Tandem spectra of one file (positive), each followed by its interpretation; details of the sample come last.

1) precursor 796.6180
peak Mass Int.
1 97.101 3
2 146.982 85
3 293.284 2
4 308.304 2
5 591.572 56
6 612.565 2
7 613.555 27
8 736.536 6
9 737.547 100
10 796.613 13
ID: Tentative composition C44H88NNaO7P+. Likely class: Glycerophospholipids. It comes off at 23.0 min.
Assigned peaks: 796.613 precursor | 737.547 C41H79NaO7P+ (C3H9N lost) | 591.572 C39H75O3+ | 146.982 C2H5NaO4P+

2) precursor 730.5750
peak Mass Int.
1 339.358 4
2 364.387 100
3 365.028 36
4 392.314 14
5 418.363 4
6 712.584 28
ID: Tentative composition C41H81NO7P+. A better scan would help confirm this. Some main peaks are unassigned, so the spectrum may be mixed. It comes off at 23.0 min.

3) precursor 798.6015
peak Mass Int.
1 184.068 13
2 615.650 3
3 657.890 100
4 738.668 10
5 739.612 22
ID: Tentative composition C45H85NO8P+. Some main peaks are unassigned, so the spectrum may be mixed. It comes off at 22.8 min.

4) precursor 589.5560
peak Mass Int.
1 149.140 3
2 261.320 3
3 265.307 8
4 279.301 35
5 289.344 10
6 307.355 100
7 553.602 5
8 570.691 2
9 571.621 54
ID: Tentative composition C39H73O3+. A better scan would help confirm this. Some main peaks are unassigned, so the spectrum may be mixed. It comes off at 23.1 min.

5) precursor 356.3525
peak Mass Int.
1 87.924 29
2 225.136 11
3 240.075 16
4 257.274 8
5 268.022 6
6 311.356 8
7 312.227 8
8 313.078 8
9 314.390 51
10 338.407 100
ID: Ion formula C22H46NO2+; adduct and structure open. Some main peaks are unassigned, so the spectrum may be mixed. It comes off at 22.9 min.

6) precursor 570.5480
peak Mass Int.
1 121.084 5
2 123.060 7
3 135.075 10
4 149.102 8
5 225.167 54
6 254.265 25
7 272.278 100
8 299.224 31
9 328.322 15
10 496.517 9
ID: Tentative composition C35H72NO4+. A better scan would help confirm this. Some main peaks are unassigned, so the spectrum may be mixed. It comes off at 22.8 min.

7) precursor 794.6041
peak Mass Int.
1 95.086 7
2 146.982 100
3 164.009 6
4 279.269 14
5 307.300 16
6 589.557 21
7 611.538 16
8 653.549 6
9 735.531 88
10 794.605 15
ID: A weak lead: PC O-36:2, C44H86NO7P, [M+Na]+. It comes off at 22.8 min.
Assigned peaks: 794.605 precursor | 735.531 C41H77NaO7P+ (C3H9N lost) | 611.538 C39H72NaO3+ (C5H14NO4P lost) | 589.557 C39H73O3+ | 307.300 C21H39O+ | 279.269 C19H35O+ | 164.009 C2H8NNaO4P+ | 146.982 C2H5NaO4P+ | 95.086 C7H11+

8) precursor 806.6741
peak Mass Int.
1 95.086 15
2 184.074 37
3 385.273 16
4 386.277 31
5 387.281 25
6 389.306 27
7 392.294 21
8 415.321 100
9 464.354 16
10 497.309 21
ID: Small ions: 95.086 C7H11+. It comes off at 22.9 min.

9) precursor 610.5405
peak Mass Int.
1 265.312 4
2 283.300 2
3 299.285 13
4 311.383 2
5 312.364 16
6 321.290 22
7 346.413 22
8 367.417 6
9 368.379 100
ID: Tentative composition C37H72NO5+. A better scan would help confirm this. It comes off at 22.8 min.

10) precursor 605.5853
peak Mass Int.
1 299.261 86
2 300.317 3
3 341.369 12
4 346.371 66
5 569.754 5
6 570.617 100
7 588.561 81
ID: Reads as inorganic or metal-containing ion. It comes off at 22.8 min.

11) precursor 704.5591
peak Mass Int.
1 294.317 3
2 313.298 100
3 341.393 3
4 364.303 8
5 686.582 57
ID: Tentative composition C39H79NO7P+. A better scan would help confirm this. It comes off at 23.1 min.

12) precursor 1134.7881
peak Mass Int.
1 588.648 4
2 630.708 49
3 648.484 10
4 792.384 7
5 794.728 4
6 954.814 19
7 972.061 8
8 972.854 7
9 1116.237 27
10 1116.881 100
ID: Tentative composition C60H112NO18+. A better scan would help confirm this. It comes off at 22.9 min.

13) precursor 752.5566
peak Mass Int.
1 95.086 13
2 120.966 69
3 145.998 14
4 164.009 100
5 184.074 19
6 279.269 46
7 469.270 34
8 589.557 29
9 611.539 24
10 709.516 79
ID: Tentative composition C41H80NNaO7P+. Likely class: Glycerophospholipids. A better scan would help confirm this. It comes off at 23.1 min.
Assigned peaks: 709.516 C39H75NaO7P+ (C2H5N lost) | 611.539 C39H72NaO3+ (C2H8NO4P lost) | 589.557 C39H73O3+ (C2H7NNaO4P lost) | 469.270 C23H43NaO6P+ | 279.269 C19H35O+ | 164.009 C2H8NNaO4P+ | 145.998 C2H6NNaO3P+ | 95.086 C7H11+

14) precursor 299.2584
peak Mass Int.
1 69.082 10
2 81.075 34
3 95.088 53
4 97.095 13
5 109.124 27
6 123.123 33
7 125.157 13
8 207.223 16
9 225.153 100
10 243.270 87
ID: Tentative composition C18H35O3+. A better scan would help confirm this. Some main peaks are unassigned, so the spectrum may be mixed. It comes off at 22.9 min.

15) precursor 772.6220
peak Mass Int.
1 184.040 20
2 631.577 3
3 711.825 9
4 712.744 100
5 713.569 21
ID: Tentative composition C44H87NO7P+. Some main peaks are unassigned, so the spectrum may be mixed. It comes off at 23.0 min.

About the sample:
Species: Homo sapiens
Mass spectrometer: LTQ Orbitrap Velos
Study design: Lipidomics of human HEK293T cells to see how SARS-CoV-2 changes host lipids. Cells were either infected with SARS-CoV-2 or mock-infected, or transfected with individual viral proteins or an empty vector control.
Sample metadata: time: 48 h; material: cells; treatment: viral protein orf10 plasmid; strain: HEK293T
Study: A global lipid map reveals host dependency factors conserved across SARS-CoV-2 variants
